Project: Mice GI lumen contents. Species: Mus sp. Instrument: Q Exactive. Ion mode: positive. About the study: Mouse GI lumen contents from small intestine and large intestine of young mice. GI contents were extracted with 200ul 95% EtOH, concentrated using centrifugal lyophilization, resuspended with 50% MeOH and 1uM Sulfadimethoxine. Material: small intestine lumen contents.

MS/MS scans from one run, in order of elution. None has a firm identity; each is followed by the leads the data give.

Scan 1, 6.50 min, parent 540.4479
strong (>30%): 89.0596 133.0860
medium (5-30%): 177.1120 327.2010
[M+NH4]+ of C28H58O8; a weak lead is CCCCCCCCCCCCCCOCCOCCOCCOCCOCCOCCOCCO or something close to it. Likely class: Organooxygen compounds. Estimated probability 0.60.
Peak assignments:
- 327.2010 = C14H31O8+
Chance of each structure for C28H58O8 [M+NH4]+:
- CCCCCCCCCCCCCCOCCOCCOCCOCCOCCOCCOCCO: 60%
- something else: 40%

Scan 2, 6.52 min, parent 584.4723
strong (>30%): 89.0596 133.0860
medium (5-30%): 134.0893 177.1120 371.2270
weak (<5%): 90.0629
[M+NH4]+ of C30H62O9; a weak lead is CCCCCCCCCCCCCCOCCOCCOCCOCCOCCOCCOCCOCCO or something close to it. Likely class: Organooxygen compounds. Estimated probability 0.60.
Peak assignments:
- 371.2270 = C16H35O9+
- 177.1120 = C8H17O4+
- 133.0860 = C6H13O3+
- 89.0596 = C4H9O2+
Chance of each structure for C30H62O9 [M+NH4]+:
- CCCCCCCCCCCCCCOCCOCCOCCOCCOCCOCCOCCOCCO: 60%
- something else: 40%

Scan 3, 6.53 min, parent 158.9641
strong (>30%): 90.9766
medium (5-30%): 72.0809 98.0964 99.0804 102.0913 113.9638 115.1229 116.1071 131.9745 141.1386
Reads as inorganic or metal-containing ion. This scan alone may not settle the call. Estimated probability 0.78.

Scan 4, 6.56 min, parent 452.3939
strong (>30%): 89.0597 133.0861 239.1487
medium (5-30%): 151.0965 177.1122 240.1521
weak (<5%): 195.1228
Likely CCCCCCCCCCCCCCOCCOCCOCCOCCOCCO or a close isomer (C24H50O6, [M+NH4]+). Likely class: Organooxygen compounds. Estimated probability 0.75.
Peak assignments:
- 239.1487 = C10H23O6+
- 195.1228 = C8H19O5+
- 151.0965 = C6H15O4+
Chance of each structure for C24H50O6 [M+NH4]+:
- CCCCCCCCCCCCCCOCCOCCOCCOCCOCCO: 75%
- something else: 25%

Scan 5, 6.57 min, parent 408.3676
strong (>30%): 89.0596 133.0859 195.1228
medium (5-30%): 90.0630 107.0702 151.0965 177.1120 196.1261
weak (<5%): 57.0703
[M+NH4]+ of C22H46O5; a weak lead is 2-[2-[2-(2-tetradecoxyethoxy)ethoxy]ethoxy]ethanol, CCCCCCCCCCCCCCOCCOCCOCCOCCO or something close to it. Likely class: Organooxygen compounds. Estimated probability 0.64.
Peak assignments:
- 195.1228 = C8H19O5+
- 151.0965 = C6H15O4+
- 107.0702 = C4H11O3+
- 57.0703 = C4H9+
Chance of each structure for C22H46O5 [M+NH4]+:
- 2-[2-[2-(2-tetradecoxyethoxy)ethoxy]ethoxy]ethanol, CCCCCCCCCCCCCCOCCOCCOCCOCCO: 64%
- something else: 36%

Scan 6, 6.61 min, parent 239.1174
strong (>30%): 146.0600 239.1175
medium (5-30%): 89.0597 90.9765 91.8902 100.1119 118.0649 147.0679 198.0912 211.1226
Ion C15H15N2O+, likely [M+H]+ of C15H14N2O; structure open. This scan alone may not settle the call. Estimated probability 0.86.
Peak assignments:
- 239.1175 = precursor
- 211.1226 = C14H15N2+ loss of CO
- 198.0912 = C13H12NO+ loss of C2H3N
- 147.0679 = C9H9NO+•
- 146.0600 = C9H8NO+ loss of C6H7N
- 118.0649 = C8H8N+ loss of C7H7NO
Chance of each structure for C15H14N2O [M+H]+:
- 1-methyl-3-(pyridin-4-ylmethyl)-3H-indol-2-one, CN1C(=O)C(Cc2ccncc2)c2ccccc21: 9%
- 1-methyl-3-(pyridin-3-ylmethyl)-3H-indol-2-one, CN1C(=O)C(Cc2cccnc2)c2ccccc21: 3%
- something else: 88%

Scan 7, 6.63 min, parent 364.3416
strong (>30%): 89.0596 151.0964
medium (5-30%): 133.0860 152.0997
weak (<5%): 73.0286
[M+NH4]+ of C20H42O4; a weak lead is 2-[2-(2-tetradecoxyethoxy)ethoxy]ethanol, CCCCCCCCCCCCCCOCCOCCOCCO or something close to it. Likely class: Organooxygen compounds. Estimated probability 0.52.
Peak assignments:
- 151.0964 = C6H15O4+
- 73.0286 = C3H5O2+
Chance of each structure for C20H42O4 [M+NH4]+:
- 2-[2-(2-tetradecoxyethoxy)ethoxy]ethanol, CCCCCCCCCCCCCCOCCOCCOCCO: 52%
- 2-[2-(2-tetradecan-2-yloxyethoxy)ethoxy]ethanol, CCCCCCCCCCCCC(C)OCCOCCOCCO: 5%
- something else: 43%

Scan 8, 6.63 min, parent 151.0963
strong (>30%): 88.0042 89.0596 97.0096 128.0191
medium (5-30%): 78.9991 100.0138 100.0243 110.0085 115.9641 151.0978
Tentatively Triethylene glycol, OCCOCCOCCO (C6H14O4, [M+H]+). Some main peaks are unassigned, so the spectrum may be mixed.
